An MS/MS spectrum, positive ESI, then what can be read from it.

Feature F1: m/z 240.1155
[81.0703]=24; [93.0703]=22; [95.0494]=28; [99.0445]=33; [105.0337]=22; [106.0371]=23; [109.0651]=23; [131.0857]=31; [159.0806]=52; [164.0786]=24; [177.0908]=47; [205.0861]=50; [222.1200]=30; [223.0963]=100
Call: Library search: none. Formula: undetermined. Fragments with one fitting formula: 131.0857 C10H11+, 93.0703 C7H9+, 81.0703 C6H9+. Eluted at 204 s.

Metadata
Source given for the study: chemicals
Acquired on: Q Exactive Plus
Sample metadata: time: 45 min; setting: Metal surface; material: phenylacetyl L-glutamine; dose: 0.1 uM
Study: Swabbing Project Massive Documents data
